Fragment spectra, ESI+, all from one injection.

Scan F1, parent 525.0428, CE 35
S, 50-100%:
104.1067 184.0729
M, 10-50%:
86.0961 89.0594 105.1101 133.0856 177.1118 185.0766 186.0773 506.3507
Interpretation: Small ions: 133.0856 C6H13O3+, 104.1067 C5H14NO+, 89.0594 C4H9O2+, 86.0961 C5H12N+. Commonly read as 133.0856 (polyethylene glycol unit), 104.1067 (choline), 89.0594 (polyethylene glycol unit), though other structures fit. The spectrum may be mixed. tR 2.5 min.

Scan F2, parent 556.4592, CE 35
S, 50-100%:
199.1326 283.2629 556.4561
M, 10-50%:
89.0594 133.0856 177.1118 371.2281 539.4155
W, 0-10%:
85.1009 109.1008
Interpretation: Small ions: 133.0856 C6H13O3+, 89.0594 C4H9O2+. Commonly read as 133.0856 (polyethylene glycol unit), 89.0594 (polyethylene glycol unit), though other structures fit. The spectrum may be mixed. tR 2.5 min.

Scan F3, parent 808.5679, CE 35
S, 50-100%:
184.0731 [C5H15NO4P+]
M, 10-50%:
808.5702 [C42H83NO11P+ precursor]
W, 0-10%:
124.9995 [C2H6O4P+] 650.4398 [C33H65NO9P+] 772.5488 [C42H79NO9P+ loss of 2 H2O] 790.5612
Interpretation: C42H83NO11P+; most likely C42H82NO11P as [M+H]+. No structure assigned. Likely class: Glycerophospholipids. Estimated probability 0.77. tR 2.5 min.
Candidates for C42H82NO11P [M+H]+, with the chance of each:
CCCCCCCCCCCCCCCC(=O)OCC(COP(=O)([O-])OCC[N+](C)(C)C)OC(=O)CCCCCCCC1OOC(CCCCCCCC)O1 44%
other 56%

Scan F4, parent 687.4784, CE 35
S, 50-100%:
687.4781 [C39H68NaO8+ precursor]
M, 10-50%:
89.0594 133.0859 189.9910 336.7028 344.2643 382.3283 418.4151
W, 0-10%:
121.1276 184.0729 [C9H12O4+•]
Interpretation: C39H68NaO8+; most likely C39H68O8 as [M+Na]+. No structure assigned. A better scan would help confirm this. Estimated probability 0.79. tR 2.5 min.

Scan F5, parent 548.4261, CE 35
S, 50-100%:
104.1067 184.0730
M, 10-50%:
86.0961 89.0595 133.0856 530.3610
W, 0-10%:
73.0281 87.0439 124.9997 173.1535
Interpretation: Small ions: 133.0856 C6H13O3+, 104.1067 C5H14NO+, 89.0595 C4H9O2+, 86.0961 C5H12N+, 73.0281 C3H5O2+. Commonly read as 104.1067 (choline), 89.0595 (polyethylene glycol unit), though other structures fit. The spectrum may be mixed. tR 2.5 min.

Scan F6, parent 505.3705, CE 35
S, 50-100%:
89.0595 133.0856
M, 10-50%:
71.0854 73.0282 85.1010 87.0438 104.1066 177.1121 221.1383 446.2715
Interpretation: Small ions: 133.0856 C6H13O3+, 104.1066 C5H14NO+, 89.0595 C4H9O2+, 87.0438 C4H7O2+, 85.1010 C6H13+, 73.0282 C3H5O2+, 71.0854 C5H11+. Commonly read as 133.0856 (polyethylene glycol unit), 89.0595 (polyethylene glycol unit), though other structures fit. tR 2.6 min.

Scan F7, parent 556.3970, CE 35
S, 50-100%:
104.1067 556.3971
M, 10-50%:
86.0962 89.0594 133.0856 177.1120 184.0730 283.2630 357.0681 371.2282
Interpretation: Small ions: 133.0856 C6H13O3+, 104.1067 C5H14NO+, 89.0594 C4H9O2+, 86.0962 C5H12N+. Commonly read as 133.0856 (polyethylene glycol unit), 104.1067 (choline), 89.0594 (polyethylene glycol unit), though other structures fit. The spectrum may be mixed. tR 2.6 min.

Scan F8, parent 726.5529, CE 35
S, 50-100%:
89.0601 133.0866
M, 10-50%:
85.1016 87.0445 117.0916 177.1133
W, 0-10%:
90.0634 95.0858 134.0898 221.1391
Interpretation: Small ions: 95.0858 C7H11+, 85.1016 C6H13+. The spectrum may be mixed. tR 2.6 min.

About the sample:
Organism or sample type: Homo sapiens
MS platform: Obitrap ID-X Tribrid
Clinical group: deceased body donor
Time: 2-10 days (fresh, pre-placement)
Method: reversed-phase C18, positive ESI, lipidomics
Decomposition stage: Fresh
Material: tibial bone
Dataset: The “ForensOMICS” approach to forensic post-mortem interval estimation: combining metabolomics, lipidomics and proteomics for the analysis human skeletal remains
